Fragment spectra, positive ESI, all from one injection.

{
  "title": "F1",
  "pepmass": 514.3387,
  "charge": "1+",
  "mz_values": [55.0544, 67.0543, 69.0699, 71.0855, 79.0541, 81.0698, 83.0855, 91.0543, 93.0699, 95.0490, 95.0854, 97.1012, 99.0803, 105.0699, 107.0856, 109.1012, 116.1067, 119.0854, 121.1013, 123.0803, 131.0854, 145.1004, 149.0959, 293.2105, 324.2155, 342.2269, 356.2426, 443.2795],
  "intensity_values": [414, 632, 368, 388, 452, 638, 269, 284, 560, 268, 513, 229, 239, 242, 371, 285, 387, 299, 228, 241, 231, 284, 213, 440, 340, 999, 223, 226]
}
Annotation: Small ions: 149.0959 C10H13O+, 131.0854 C10H11+, 123.0803 C8H11O+, 121.1013 C9H13+, 119.0854 C9H11+, 116.1067 C6H14NO+, 109.1012 C8H13+, 107.0856 C8H11+, 105.0699 C8H9+, 99.0803 C6H11O+, 97.1012 C7H13+, 95.0854 C7H11+, 95.0490 C6H7O+, 93.0699 C7H9+, 91.0543 C7H7+, 83.0855 C6H11+, 81.0698 C6H9+, 79.0541 C6H7+, 71.0855 C5H11+, 69.0699 C5H9+, 67.0543 C5H7+, 55.0544 C4H7+. Often a marker: 91.0543 (benzyl or tropylium); isomers are possible. Ranked ion formulas (unconfirmed): C27H48NO8+ 0.33. tR 384 s.

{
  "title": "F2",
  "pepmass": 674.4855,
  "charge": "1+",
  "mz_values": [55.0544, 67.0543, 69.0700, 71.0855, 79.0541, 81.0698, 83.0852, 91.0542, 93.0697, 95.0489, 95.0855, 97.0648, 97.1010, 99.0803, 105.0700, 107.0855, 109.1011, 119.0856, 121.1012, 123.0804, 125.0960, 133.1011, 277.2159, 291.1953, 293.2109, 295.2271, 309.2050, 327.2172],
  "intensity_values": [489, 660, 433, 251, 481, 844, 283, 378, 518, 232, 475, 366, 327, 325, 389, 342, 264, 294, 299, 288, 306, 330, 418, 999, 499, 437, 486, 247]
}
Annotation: Small ions: 133.1011 C10H13+, 125.0960 C8H13O+, 123.0804 C8H11O+, 121.1012 C9H13+, 119.0856 C9H11+, 109.1011 C8H13+, 107.0855 C8H11+, 105.0700 C8H9+, 99.0803 C6H11O+, 97.1010 C7H13+, 97.0648 C6H9O+, 95.0855 C7H11+, 95.0489 C6H7O+, 93.0697 C7H9+, 91.0542 C7H7+, 83.0852 C6H11+, 81.0698 C6H9+, 79.0541 C6H7+, 71.0855 C5H11+, 69.0700 C5H9+, 67.0543 C5H7+, 55.0544 C4H7+. Often a marker: 91.0542 (benzyl or tropylium); isomers are possible. Ranked ion formulas (unconfirmed): C36H68NO10+ 0.17. tR 402 s.

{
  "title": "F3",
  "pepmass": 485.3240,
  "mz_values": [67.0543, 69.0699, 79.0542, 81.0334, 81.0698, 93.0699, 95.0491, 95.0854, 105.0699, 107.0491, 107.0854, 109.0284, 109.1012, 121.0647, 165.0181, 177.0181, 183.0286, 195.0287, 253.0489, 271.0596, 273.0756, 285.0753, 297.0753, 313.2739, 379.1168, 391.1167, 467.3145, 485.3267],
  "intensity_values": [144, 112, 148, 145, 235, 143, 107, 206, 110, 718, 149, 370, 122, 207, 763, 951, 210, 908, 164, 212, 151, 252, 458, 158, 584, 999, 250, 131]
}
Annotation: Small ions: 121.0647 C8H9O+, 109.1012 C8H13+, 109.0284 C6H5O2+, 107.0854 C8H11+, 107.0491 C7H7O+, 105.0699 C8H9+, 95.0854 C7H11+, 95.0491 C6H7O+, 93.0699 C7H9+, 81.0698 C6H9+, 81.0334 C5H5O+, 79.0542 C6H7+, 69.0699 C5H9+, 67.0543 C5H7+. tR 402 s.

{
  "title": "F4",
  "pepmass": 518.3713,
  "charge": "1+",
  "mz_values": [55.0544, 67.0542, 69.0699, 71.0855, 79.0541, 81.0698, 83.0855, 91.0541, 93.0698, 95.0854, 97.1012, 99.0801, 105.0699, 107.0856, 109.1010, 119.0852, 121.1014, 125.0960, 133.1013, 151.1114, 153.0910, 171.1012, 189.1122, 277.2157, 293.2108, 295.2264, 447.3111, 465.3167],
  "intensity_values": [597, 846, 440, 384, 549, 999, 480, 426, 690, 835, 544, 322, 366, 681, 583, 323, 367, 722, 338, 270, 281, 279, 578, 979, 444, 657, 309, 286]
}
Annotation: Small ions: 171.1012 C9H15O3+, 153.0910 C9H13O2+, 151.1114 C10H15O+, 133.1013 C10H13+, 125.0960 C8H13O+, 121.1014 C9H13+, 119.0852 C9H11+, 109.1010 C8H13+, 107.0856 C8H11+, 105.0699 C8H9+, 99.0801 C6H11O+, 97.1012 C7H13+, 95.0854 C7H11+, 93.0698 C7H9+, 91.0541 C7H7+, 83.0855 C6H11+, 81.0698 C6H9+, 79.0541 C6H7+, 71.0855 C5H11+, 69.0699 C5H9+, 67.0542 C5H7+, 55.0544 C4H7+. Often a marker: 91.0541 (benzyl or tropylium); isomers are possible. tR 393 s.

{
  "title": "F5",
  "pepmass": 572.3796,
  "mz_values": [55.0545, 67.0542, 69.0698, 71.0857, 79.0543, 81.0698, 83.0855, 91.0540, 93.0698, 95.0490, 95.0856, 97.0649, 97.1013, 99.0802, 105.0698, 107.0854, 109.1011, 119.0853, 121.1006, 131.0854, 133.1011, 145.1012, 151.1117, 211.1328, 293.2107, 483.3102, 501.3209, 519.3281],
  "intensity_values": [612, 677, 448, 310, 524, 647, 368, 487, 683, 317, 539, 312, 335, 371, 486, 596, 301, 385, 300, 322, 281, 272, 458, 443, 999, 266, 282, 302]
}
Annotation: Tentative composition C30H54NO9+. Estimated probability 0.56. tR 395 s.
Annotated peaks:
  55.0545 = C4H7+
  67.0542 = C5H7+
  69.0698 = C5H9+
  71.0857 = C5H11+
  79.0543 = C6H7+
  81.0698 = C6H9+
  83.0855 = C6H11+
  91.0540 = C7H7+
  93.0698 = C7H9+
  95.0490 = C6H7O+
  95.0856 = C7H11+
  97.0649 = C6H9O+
  97.1013 = C7H13+
  99.0802 = C6H11O+
  105.0698 = C8H9+
  107.0854 = C8H11+
  109.1011 = C8H13+
  119.0853 = C9H11+
  121.1006 = C9H13+
  131.0854 = C10H11+
  133.1011 = C10H13+
  145.1012 = C11H13+
  151.1117 = C10H15O+
  211.1328 = C12H19O3+
  293.2107 = C18H29O3+
  483.3102 = C30H43O5+ loss of H11NO4
  501.3209 = C30H45O6+ loss of H9NO3

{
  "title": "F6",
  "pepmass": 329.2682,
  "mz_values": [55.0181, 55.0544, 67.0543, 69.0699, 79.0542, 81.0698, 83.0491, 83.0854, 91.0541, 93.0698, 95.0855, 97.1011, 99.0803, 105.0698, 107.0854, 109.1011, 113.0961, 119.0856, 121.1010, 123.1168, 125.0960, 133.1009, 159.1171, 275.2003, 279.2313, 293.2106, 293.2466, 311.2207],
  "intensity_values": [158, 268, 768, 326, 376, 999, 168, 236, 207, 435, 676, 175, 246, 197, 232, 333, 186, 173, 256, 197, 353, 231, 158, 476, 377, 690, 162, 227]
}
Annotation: Likely formula C19H36O4 ([M+H]+, ion C19H37O4+). Estimated probability 0.82. tR 388 s.
Annotated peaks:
  55.0181 = C3H3O+
  55.0544 = C4H7+
  67.0543 = C5H7+
  69.0699 = C5H9+
  79.0542 = C6H7+
  81.0698 = C6H9+
  83.0491 = C5H7O+
  83.0854 = C6H11+
  91.0541 = C7H7+
  93.0698 = C7H9+
  95.0855 = C7H11+
  97.1011 = C7H13+
  99.0803 = C6H11O+
  105.0698 = C8H9+
  107.0854 = C8H11+
  109.1011 = C8H13+
  113.0961 = C7H13O+
  119.0856 = C9H11+
  121.1010 = C9H13+
  123.1168 = C9H15+
  125.0960 = C8H13O+
  133.1009 = C10H13+ loss of C9H24O4
  159.1171 = C12H15+ loss of C7H22O4
  279.2313 = C18H31O2+ loss of CH6O2
  293.2466 = C19H33O2+ loss of 2 H2O

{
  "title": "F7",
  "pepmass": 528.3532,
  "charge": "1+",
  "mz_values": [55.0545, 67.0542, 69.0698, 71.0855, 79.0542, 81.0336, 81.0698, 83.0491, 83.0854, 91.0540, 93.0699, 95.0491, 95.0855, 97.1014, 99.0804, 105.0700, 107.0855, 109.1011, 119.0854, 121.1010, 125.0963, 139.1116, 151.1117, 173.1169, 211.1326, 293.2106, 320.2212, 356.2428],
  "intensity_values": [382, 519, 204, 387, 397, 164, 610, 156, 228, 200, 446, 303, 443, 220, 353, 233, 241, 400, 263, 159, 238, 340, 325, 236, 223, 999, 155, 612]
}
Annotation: Tentative composition C28H50NO8+. Estimated probability 0.54. tR 394 s.
Annotated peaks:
  55.0545 = C4H7+
  67.0542 = C5H7+
  69.0698 = C5H9+
  71.0855 = C5H11+
  79.0542 = C6H7+
  81.0336 = C5H5O+
  81.0698 = C6H9+
  83.0491 = C5H7O+
  83.0854 = C6H11+
  91.0540 = C7H7+
  93.0699 = C7H9+
  95.0491 = C6H7O+
  95.0855 = C7H11+
  97.1014 = C7H13+
  99.0804 = C6H11O+
  105.0700 = C8H9+
  107.0855 = C8H11+
  109.1011 = C8H13+
  119.0854 = C9H11+
  121.1010 = C9H13+
  125.0963 = C8H13O+
  139.1116 = C9H15O+
  151.1117 = C10H15O+
  173.1169 = C9H17O3+
  211.1326 = C12H19O3+
  293.2106 = C18H29O3+
  320.2212 = C19H30NO3+
  356.2428 = C19H34NO5+ loss of C9H16O3

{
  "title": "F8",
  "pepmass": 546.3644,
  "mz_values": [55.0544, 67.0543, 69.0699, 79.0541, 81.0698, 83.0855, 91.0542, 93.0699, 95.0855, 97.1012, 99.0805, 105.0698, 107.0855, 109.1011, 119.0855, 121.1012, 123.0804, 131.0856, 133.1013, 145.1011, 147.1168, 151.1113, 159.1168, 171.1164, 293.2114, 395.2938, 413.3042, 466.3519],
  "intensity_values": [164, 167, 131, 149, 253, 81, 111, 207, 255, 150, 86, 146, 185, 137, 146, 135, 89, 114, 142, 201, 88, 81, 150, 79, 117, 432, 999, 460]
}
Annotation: Tentative composition C28H52NO9+. Estimated probability 0.54. tR 385 s.
Annotated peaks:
  55.0544 = C4H7+
  67.0543 = C5H7+
  69.0699 = C5H9+
  79.0541 = C6H7+
  81.0698 = C6H9+
  83.0855 = C6H11+
  91.0542 = C7H7+
  93.0699 = C7H9+
  95.0855 = C7H11+
  97.1012 = C7H13+
  99.0805 = C6H11O+
  105.0698 = C8H9+
  107.0855 = C8H11+
  109.1011 = C8H13+
  119.0855 = C9H11+
  121.1012 = C9H13+
  123.0804 = C8H11O+
  131.0856 = C10H11+
  133.1013 = C10H13+
  145.1011 = C11H13+
  147.1168 = C11H15+
  151.1113 = C10H15O+
  159.1168 = C12H15+
  171.1164 = C13H15+
  293.2114 = C18H29O3+
  395.2938 = C27H39O2+ loss of CH13NO7
  413.3042 = C27H41O3+ loss of CH11NO6
  466.3519 = C27H48NO5+ loss of CH4O4

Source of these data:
Organism: Mus musculus
Acquired on: Q Exactive
Data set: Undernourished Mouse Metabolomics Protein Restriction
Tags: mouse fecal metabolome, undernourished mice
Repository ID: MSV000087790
